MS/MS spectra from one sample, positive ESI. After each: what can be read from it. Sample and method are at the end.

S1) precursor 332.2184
86.0967 | 100 [C5H12N+]; 199.1811 | 50 [C11H23N2O+]; 227.1764 | 11 [C12H23N2O2+]
ID: Likely formula C15H29N3O5 ([M+H]+, ion C15H30N3O5+). Likely class: Polypeptides. (p = 0.96). Elutes at 1.0 min.
Possible structures for C15H29N3O5 [M+H]+ (probability): Ile-Ile-Ser, CCC(C)C(N)C(=O)NC(C(=O)NC(CO)C(=O)O)C(C)CC: 0.09; Ile-Leu-Ser, CCC(C)C(N)C(=O)NC(CC(C)C)C(=O)NC(CO)C(=O)O: 0.08; Leu-Ile-Ser, CCC(C)C(NC(=O)C(N)CC(C)C)C(=O)NC(CO)C(=O)O: 0.07; Leu-Leu-Ser, CC(C)CC(N)C(=O)NC(CC(C)C)C(=O)NC(CO)C(=O)O: 0.05; none of these: 0.71

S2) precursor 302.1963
62.0606 | 7 [C2H8NO+]; 81.0702 | 7 [C6H9+]; 102.0915 | 100 [C5H12NO+]; 123.1171 | 28 [C9H15+]; 128.1072 | 4; 302.1964 | 49 [precursor]
ID: Tentatively CC1(C)CC(OC(=O)CCC(=O)O)CC(C)(C)N1CCO (C15H27NO5, [M+H]+). (p = 0.66). Elutes at 0.7 min.
Possible structures for C15H27NO5 [M+H]+ (probability): CC1(C)CC(OC(=O)CCC(=O)O)CC(C)(C)N1CCO: 0.66; CC1(C)CC(O)CC(C)(C)N1CCOC(=O)CCC(=O)O: 0.05; CCON1C(C)(C)CC(OC(=O)CCC(=O)O)CC1(C)C: 0.04; CC(O)N1C(C)(C)CC(OC(=O)CCC(=O)O)CC1(C)C: 0.03; none of these: 0.22

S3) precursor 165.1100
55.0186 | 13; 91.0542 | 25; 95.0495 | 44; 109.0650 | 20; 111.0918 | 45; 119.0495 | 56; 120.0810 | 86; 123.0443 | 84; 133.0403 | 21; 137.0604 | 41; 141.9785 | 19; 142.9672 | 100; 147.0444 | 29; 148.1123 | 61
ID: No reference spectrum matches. No formula scored well. Fragments with one fitting formula: 111.0918 C6H11N2+. Elutes at 0.7 min.

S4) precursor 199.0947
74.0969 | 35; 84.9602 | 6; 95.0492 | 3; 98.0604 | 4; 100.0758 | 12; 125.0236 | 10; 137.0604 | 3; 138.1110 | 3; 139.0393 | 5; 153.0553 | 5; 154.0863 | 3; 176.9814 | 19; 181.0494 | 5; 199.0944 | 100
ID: Tentative composition C8H16NaO4+. This ion alone may not settle the call. Elutes at 0.8 min.

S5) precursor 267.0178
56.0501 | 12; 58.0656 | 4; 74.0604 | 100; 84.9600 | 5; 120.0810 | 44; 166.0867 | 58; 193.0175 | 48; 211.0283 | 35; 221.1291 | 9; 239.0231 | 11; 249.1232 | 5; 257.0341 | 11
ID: Reads as metal adduct ion. A better scan would help confirm this. (p = 0.87). Elutes at 0.9 min.

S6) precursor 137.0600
56.9654 | 12; 67.0548 | 5 [C5H7+ (C3H2O2 lost)]; 79.0544 | 6 [C6H7+ (C2H2O2 lost)]; 81.0338 | 20 [C5H5O+ (C3H4O lost)]; 81.0704 | 15 [C6H9+ (C2O2 lost)]; 91.0545 | 41 [C7H7+ (CH2O2 lost)]; 95.0493 | 10 [C6H7O+ (C2H2O lost)]; 109.0286 | 12 [C6H5O2+ (C2H4 lost)]; 109.0649 | 21 [C7H9O+ (CO lost)]; 114.9712 | 16; 119.0493 | 13 [C8H7O+ (H2O lost)]; 122.0363 | 11 [C7H6O2+•]; 127.0396 | 4; 137.0600 | 100 [precursor]
ID: Ion formula C8H9O2+; adduct and structure open. A better scan would help confirm this. (p = 0.98). Elutes at 0.9 min.

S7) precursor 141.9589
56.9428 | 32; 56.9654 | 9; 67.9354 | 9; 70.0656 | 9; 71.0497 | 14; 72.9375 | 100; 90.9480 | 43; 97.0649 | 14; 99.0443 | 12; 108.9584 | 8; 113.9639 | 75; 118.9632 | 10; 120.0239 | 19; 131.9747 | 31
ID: Reads as inorganic or metal-containing ion. (p = 0.80). Elutes at 0.8 min.

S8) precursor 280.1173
70.0657 | 5 [C4H8N+]; 80.8986 | 4; 84.0036 | 4; 141.9802 | 4; 156.0811 | 7 [C11H10N+]; 165.0348 | 5; 170.0950 | 5; 188.1075 | 9 [C12H14NO+ (C2H4O4 lost)]; 216.1029 | 29 [C13H14NO2+ (CH2O2 + H2O lost)]; 234.1131 | 100 [C13H16NO3+ (CH2O2 lost)]; 235.1159 | 8; 266.7017 | 5; 271.0148 | 5; 280.1187 | 28 [precursor]
ID: Tentative composition C14H18NO5+. (p = 0.59). Elutes at 0.9 min.
Possible structures for C14H17NO5 [M+H]+ (probability): O=C(O)C(Cc1ccccc1)N1CC(O)CC1C(=O)O (in silico): 0.06; COc1ccccc1C1CNC(C(=O)O)C1CC(=O)O: 0.04; O=C(O)C1CCCN1C(Cc1ccc(O)cc1)C(=O)O: 0.04; none of these: 0.86

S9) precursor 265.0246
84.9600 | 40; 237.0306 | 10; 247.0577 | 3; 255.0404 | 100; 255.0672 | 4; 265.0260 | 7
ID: Likely calcium adduct ion: CaC7H13O8+. A better scan would help confirm this. (p = 0.94). Elutes at 0.6 min.

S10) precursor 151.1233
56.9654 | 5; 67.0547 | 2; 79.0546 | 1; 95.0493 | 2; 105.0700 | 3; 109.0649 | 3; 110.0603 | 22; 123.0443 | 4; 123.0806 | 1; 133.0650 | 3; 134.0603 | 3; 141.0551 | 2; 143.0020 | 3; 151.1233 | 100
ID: Tentative composition C9H15N2+. Elutes at 0.8 min.

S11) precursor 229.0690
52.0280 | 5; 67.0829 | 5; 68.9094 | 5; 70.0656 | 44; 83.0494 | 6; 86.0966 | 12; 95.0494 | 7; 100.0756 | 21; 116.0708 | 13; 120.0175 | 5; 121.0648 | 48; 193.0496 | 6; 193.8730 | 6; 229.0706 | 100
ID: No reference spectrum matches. No formula scored well. Fragments with one fitting formula: 95.0494 C6H7O+, 83.0494 C5H7O+, 70.0656 C4H8N+. Elutes at 0.8 min.

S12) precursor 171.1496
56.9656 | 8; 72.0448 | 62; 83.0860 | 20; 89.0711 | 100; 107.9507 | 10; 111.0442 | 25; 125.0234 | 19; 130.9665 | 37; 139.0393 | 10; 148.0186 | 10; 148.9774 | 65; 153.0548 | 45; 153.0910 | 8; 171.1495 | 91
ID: Likely formula C9H18N2O ([M+H]+, ion C9H19N2O+). Elutes at 0.7 min.

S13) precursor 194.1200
58.0658 | 19 [C3H8N+]; 84.9600 | 7; 89.0596 | 2; 107.0491 | 5 [C7H7O+ (C4H9NO lost)]; 126.0778 | 6; 135.0443 | 53 [C8H7O2+ (C3H9N lost)]; 148.0758 | 6 [C9H10NO+ (C2H6O lost)]; 148.1120 | 2; 149.0606 | 3 [C9H9O2+ (C2H7N lost)]; 176.0705 | 5; 176.1075 | 6 [C11H14NO+ (H2O lost)]; 177.1019 | 6; 188.9250 | 5; 194.1178 | 100 [precursor]
ID: Likely formula C11H15NO2 ([M+H]+, ion C11H16NO2+). (p = 0.84). Elutes at 0.7 min.
Possible structures for C11H15NO2 [M+H]+ (probability): Butyl 4-aminobenzoate, CCCCOC(=O)c1ccc(N)cc1: 0.28; pentyl pyridine-4-carboxylate, CCCCCOC(=O)c1ccncc1: 0.07; none of these: 0.65

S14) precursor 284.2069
89.0599 | 79 [C4H9O2+]; 133.0862 | 63 [C6H13O3+]; 151.0969 | 3; 177.1131 | 11; 193.0178 | 8; 195.1232 | 7 [C8H19O5+ (C4H11NO lost)]; 239.1492 | 100 [C10H23O6+ (C2H7N lost)]; 240.1537 | 4
ID: Tentatively 3,6,9,12,15-Pentaoxaheptadecan-1-ol, CCOCCOCCOCCOCCOCCO (C12H26O6, [M+NH4]+). (p = 0.55). Elutes at 0.9 min.
Possible structures for C12H26O6 [M+NH4]+ (probability): 3,6,9,12,15-Pentaoxaheptadecan-1-ol, CCOCCOCCOCCOCCOCCO: 0.55; none of these: 0.45

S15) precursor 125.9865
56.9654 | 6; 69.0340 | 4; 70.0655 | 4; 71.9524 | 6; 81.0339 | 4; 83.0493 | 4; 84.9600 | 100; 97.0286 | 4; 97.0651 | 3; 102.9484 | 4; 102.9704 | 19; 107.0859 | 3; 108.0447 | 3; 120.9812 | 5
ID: Likely calcium adduct ion: CaC3H4NO2+. (p = 0.65). Elutes at 0.9 min.

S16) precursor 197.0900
84.0812 | 18 [C5H10N+]; 122.0840 | 15 [C7H10N2+•]; 123.0920 | 32 [C7H11N2+ (C2H2O3 lost)]; 130.0867 | 7 [C6H12NO2+ (C3HNO lost)]; 134.0125 | 2; 134.0967 | 61; 137.0604 | 5 [C8H9O2+ (CH4N2O lost)]; 139.0397 | 8 [C7H7O3+ (C2H6N2 lost)]; 151.0869 | 71 [C8H11N2O+ (CH2O2 lost)]; 152.0905 | 2; 174.9859 | 6; 179.0829 | 14 [C9H11N2O2+ (H2O lost)]; 179.1180 | 2; 197.0930 | 100 [precursor]
ID: Likely formula C9H12N2O3 ([M+H]+, ion C9H13N2O3+). (p = 0.76). Elutes at 1.0 min.

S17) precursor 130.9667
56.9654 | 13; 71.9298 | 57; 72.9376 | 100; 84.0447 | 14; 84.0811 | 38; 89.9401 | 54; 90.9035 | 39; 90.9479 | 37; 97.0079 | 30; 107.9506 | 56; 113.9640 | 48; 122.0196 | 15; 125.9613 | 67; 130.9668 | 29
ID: Likely iron adduct ion: FeC2H5NO2+. (p = 0.97). Elutes at 0.6 min.

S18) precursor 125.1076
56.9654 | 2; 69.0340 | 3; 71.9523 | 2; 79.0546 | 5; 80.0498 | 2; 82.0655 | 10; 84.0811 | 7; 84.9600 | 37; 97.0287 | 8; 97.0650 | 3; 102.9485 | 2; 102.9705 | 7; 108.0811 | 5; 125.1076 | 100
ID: Ion formula C7H13N2+; adduct and structure open. May be an in-source fragment. Elutes at 0.6 min.

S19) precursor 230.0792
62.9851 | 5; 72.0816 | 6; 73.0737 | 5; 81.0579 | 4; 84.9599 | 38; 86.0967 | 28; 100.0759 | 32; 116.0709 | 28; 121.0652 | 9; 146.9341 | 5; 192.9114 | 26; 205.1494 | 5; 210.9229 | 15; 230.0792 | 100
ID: Tentative composition C11H13NNaO3+. This ion alone may not settle the call. Elutes at 0.9 min.

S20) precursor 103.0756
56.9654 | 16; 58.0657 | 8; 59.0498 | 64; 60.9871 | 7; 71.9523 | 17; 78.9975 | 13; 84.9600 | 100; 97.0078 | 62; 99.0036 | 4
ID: Ion formula C5H11O2+; adduct and structure open. Some main peaks are unassigned, so the spectrum may be mixed. Elutes at 1.0 min.

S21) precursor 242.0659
60.0450 | 6 [C2H6NO+]; 88.0397 | 9 [C3H6NO2+]; 89.0601 | 15 [C4H9O2+]; 106.0501 | 23 [C3H8NO3+]; 124.0398 | 9 [C6H6NO2+]; 137.0236 | 100 [C7H5O3+]
ID: Tentatively N-(2,3-Dihydroxybenzoyl)-serine, O=C(NC(CO)C(=O)O)c1cccc(O)c1O (C10H11NO6, [M+H]+). (p = 0.51). Elutes at 0.9 min.
Possible structures for C10H11NO6 [M+H]+ (probability): N-(2,3-Dihydroxybenzoyl)-serine, O=C(NC(CO)C(=O)O)c1cccc(O)c1O: 0.51; 2-[(2,4-dihydroxybenzoyl)amino]-3-hydroxypropanoic acid, O=C(NC(CO)C(=O)O)c1ccc(O)cc1O: 0.14; 2-[(2,6-dihydroxybenzoyl)amino]-3-hydroxypropanoic acid, O=C(NC(CO)C(=O)O)c1c(O)cccc1O: 0.07; none of these: 0.28

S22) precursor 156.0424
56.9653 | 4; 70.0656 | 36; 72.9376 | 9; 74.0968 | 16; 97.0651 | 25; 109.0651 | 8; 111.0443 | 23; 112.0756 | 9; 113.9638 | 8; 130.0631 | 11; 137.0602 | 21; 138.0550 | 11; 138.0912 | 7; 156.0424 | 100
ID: Tentative composition C8H7NNaO+. This ion alone may not settle the call. Elutes at 0.7 min.

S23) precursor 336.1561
70.0656 | 86 [C4H8N+]; 127.0869 | 100 [C6H11N2O+]; 136.0762 | 6 [C8H10NO+]; 155.0818 | 52 [C7H11N2O2+]; 165.0548 | 4; 279.1338 | 13 [C14H19N2O4+ (C2H3NO lost)]; 336.1570 | 7 [precursor]
ID: [M+H]+ of C16H21N3O5; probably Gly-Pro-Tyr, NCC(=O)N1CCCC1C(=O)NC(Cc1ccc(O)cc1)C(=O)O or a near isomer. (p = 0.74). Elutes at 0.6 min.
Possible structures for C16H21N3O5 [M+H]+ (probability): Gly-Pro-Tyr, NCC(=O)N1CCCC1C(=O)NC(Cc1ccc(O)cc1)C(=O)O: 0.74; none of these: 0.26

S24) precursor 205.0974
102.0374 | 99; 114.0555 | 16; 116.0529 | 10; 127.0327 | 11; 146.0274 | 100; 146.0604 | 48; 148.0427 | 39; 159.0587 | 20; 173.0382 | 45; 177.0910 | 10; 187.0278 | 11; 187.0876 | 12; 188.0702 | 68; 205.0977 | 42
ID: Ion formula C11H13N2O2+; adduct and structure open. A better scan would help confirm this. Elutes at 0.9 min.

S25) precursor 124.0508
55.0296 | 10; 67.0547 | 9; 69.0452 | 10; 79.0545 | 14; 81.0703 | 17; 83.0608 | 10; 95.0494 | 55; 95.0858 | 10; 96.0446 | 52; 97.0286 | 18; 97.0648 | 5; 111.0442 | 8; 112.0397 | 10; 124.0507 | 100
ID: Tentative composition C5H6N3O+. Elutes at 0.9 min.

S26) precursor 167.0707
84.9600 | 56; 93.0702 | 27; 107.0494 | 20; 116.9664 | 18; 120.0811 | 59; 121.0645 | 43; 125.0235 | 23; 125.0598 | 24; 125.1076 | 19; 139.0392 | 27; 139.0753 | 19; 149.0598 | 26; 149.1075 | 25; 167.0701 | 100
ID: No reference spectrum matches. No formula scored well. Neutral losses: H2O to 149.0598, C2H4 to 139.0392, CH2O2 to 121.0645, C2H2O3 to 93.0702. Fragments with one fitting formula: 139.0392 C7H7O3+, 125.0235 C6H5O3+, 107.0494 C7H7O+, 93.0702 C7H9+. Elutes at 0.7 min.

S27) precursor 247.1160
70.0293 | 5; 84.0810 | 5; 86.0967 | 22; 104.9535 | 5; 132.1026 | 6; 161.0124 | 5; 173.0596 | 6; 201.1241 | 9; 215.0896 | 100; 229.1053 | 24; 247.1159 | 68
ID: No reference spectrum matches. No formula scored well. Neutral losses: H2O to 229.1053, CH4O to 215.0896. Fragments with one fitting formula: 86.0967 C5H12N+. Elutes at 0.7 min.

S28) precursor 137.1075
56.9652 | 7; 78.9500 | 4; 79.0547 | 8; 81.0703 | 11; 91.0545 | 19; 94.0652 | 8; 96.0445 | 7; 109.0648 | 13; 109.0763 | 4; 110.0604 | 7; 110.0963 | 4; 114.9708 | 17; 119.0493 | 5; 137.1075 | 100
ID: Tentative composition C8H13N2+. Elutes at 0.8 min.

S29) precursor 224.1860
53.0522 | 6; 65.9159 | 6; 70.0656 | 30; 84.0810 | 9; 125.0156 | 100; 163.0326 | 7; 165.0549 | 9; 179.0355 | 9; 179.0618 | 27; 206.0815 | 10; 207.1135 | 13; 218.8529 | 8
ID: Tentative composition C10H26NO4+. A better scan would help confirm this. Some main peaks are unassigned, so the spectrum may be mixed. Elutes at 1.0 min.

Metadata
Organism or sample type: Homo sapiens
MS platform: Q Exactive
Preparation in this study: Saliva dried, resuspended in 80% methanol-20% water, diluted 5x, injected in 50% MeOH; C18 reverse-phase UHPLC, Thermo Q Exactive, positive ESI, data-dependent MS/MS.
Run details: extract: 80% methanol; material: saliva; time: 16:00 h
Project: SEED - Saliva Dataset
Tags: saliva, human, SEED
